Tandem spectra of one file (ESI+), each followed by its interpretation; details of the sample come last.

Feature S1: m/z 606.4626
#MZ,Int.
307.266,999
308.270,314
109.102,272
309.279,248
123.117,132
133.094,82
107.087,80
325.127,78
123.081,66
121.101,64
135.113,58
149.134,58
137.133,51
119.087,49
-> Fragments with one fitting formula: 137.133 C10H17+, 135.113 C5H15N2O2+, 123.117 C9H15+, 123.081 C8H11O+. Elutes at 2075 s.

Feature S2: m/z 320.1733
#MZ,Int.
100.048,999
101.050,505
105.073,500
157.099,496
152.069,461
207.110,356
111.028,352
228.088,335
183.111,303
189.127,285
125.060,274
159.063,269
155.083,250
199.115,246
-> Fragments with one fitting formula: 125.060 C7H9O2+. Elutes at 2070 s.

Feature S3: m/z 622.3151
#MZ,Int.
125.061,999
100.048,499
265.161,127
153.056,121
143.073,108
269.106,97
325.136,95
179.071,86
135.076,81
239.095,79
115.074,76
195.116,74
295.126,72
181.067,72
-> Fragments with one fitting formula: 125.061 C7H9O2+. Elutes at 2025 s.

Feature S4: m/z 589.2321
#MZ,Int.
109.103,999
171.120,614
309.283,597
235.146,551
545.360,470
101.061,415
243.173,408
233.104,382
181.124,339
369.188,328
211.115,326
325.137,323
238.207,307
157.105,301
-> Unassigned. Elutes at 2050 s.

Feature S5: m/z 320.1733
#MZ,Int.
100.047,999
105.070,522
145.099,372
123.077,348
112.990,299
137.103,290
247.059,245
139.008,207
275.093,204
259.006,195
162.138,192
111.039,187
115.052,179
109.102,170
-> Fragments with one fitting formula: 105.070 C8H9+. Elutes at 2047 s.

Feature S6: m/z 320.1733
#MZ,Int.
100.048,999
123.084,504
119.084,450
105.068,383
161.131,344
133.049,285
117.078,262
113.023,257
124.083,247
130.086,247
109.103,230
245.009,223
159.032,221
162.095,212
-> Fragments with one fitting formula: 130.086 C6H12NO2+. Elutes at 2080 s.

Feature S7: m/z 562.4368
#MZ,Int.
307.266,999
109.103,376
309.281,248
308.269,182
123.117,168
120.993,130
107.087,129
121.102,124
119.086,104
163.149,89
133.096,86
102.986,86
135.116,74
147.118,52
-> Fragments with one fitting formula: 163.149 C12H19+, 123.117 C9H15+, 121.102 C9H13+, 119.086 C9H11+. Elutes at 2085 s.

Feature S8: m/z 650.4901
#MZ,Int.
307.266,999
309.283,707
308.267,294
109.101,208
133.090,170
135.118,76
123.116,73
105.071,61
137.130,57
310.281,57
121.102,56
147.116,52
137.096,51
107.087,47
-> Fragments with one fitting formula: 135.118 C10H15+, 105.071 C8H9+. Elutes at 2088 s.

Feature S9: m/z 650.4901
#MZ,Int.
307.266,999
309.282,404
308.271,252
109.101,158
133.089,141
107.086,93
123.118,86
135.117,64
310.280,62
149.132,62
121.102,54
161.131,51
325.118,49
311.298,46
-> Fragments with one fitting formula: 135.117 C10H15+, 121.102 C9H13+, 109.101 C8H13+, 107.086 C8H11+. Elutes at 2076 s.

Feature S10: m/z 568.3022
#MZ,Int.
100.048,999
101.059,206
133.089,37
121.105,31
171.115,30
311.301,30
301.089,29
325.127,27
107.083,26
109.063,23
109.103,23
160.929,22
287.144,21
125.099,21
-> Candidate ion formulas, none certain: C29H43N3NaO7+ (score 0.19, explains 75%). Elutes at 2077 s.

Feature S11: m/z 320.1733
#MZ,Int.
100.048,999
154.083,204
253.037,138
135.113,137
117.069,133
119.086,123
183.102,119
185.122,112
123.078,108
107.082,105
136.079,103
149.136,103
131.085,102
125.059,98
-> Fragments with one fitting formula: 119.086 C9H11+. Elutes at 2076 s.

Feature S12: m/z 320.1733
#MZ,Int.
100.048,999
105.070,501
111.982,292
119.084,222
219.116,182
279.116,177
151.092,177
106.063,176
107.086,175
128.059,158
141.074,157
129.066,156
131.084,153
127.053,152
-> Fragments with one fitting formula: 107.086 C8H11+, 105.070 C8H9+. Elutes at 2063 s.

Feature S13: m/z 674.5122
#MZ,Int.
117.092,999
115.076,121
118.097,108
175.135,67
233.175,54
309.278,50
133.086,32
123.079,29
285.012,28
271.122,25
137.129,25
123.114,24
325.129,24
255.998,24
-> Fragments with one fitting formula: 117.092 C6H13O2+, 115.076 C6H11O2+. Elutes at 2053 s.

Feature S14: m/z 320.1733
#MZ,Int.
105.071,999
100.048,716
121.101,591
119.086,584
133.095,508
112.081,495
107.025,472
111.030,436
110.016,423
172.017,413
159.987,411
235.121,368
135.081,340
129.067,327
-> Fragments with one fitting formula: 135.081 C9H11O+, 121.101 C9H13+, 119.086 C9H11+. Elutes at 2042 s.

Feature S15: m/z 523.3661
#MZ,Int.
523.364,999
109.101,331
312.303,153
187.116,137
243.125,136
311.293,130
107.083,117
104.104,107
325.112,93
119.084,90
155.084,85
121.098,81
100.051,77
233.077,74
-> Tentative composition C30H51O7+. Elutes at 2094 s.

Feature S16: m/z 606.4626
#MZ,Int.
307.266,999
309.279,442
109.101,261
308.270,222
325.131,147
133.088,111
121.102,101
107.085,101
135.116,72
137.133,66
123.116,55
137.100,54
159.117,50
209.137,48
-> Fragments with one fitting formula: 137.133 C10H17+, 109.101 C8H13+. Elutes at 2070 s.

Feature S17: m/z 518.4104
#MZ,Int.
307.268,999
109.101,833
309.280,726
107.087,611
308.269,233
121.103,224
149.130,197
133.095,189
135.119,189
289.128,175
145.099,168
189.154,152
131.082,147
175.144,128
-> Fragments with one fitting formula: 131.082 C5H11N2O2+. Elutes at 2092 s.

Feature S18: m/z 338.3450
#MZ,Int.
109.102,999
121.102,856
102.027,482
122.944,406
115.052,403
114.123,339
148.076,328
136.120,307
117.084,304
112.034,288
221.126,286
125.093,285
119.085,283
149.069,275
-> Fragments with one fitting formula: 121.102 C9H13+. Elutes at 2054 s.

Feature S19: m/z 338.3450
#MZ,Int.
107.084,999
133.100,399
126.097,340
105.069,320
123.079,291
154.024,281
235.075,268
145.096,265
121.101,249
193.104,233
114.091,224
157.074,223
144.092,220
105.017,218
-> Fragments with one fitting formula: 114.091 C6H12NO+. Elutes at 2049 s.

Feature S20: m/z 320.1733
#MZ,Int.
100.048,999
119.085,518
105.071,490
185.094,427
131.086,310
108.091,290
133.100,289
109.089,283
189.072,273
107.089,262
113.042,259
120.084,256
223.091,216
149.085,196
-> Fragments with one fitting formula: 131.086 C10H11+. Elutes at 2053 s.

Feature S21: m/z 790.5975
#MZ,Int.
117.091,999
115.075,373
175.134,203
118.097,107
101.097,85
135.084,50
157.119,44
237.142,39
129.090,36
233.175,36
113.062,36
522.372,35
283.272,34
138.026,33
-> Fragments with one fitting formula: 117.091 C6H13O2+, 115.075 C6H11O2+. Elutes at 2087 s.

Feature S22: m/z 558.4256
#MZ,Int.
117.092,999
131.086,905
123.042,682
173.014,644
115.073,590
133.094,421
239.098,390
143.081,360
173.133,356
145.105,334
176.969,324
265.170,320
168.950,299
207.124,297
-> Fragments with one fitting formula: 173.133 C13H17+, 131.086 C10H11+. Elutes at 2027 s.

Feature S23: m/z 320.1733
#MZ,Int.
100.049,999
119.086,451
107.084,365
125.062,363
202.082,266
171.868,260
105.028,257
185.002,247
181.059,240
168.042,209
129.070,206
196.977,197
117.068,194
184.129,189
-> Fragments with one fitting formula: 129.070 C10H9+, 119.086 C9H11+. Elutes at 2092 s.

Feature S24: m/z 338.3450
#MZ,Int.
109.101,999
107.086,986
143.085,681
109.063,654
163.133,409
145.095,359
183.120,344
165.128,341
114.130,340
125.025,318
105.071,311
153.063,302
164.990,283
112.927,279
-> Fragments with one fitting formula: 109.101 C8H13+, 107.086 C8H11+. Elutes at 2058 s.

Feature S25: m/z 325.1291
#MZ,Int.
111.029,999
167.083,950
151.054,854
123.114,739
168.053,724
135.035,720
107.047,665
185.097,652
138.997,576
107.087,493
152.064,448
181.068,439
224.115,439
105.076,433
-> Not annotated. Elutes at 2084 s.

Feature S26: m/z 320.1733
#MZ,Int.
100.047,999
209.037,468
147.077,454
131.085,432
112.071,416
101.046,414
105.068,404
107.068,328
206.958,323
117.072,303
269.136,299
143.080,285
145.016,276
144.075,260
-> Fragments with one fitting formula: 147.077 C5H11N2O3+. Elutes at 2031 s.

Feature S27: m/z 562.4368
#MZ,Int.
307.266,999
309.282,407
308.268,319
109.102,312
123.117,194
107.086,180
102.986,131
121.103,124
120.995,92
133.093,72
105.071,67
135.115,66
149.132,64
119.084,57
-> Fragments with one fitting formula: 123.117 C9H15+, 109.102 C8H13+, 107.086 C8H11+. Elutes at 2080 s.

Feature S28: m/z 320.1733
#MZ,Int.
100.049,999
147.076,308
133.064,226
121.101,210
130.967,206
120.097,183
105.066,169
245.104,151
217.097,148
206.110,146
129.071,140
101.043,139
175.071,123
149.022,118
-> Fragments with one fitting formula: 129.071 C10H9+, 121.101 C9H13+, 105.066 C3H9N2O2+. Elutes at 2035 s.

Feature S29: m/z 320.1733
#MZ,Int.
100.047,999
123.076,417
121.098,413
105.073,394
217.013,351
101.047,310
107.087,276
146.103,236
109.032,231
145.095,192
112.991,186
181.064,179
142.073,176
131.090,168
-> No annotation. Elutes at 2025 s.

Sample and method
Listed for the study as a whole: Human, Rat, Mouse, Monkey
Instrument: 6530 QTOF/MS
Material: liver microsomes
Time: 4 h
Title: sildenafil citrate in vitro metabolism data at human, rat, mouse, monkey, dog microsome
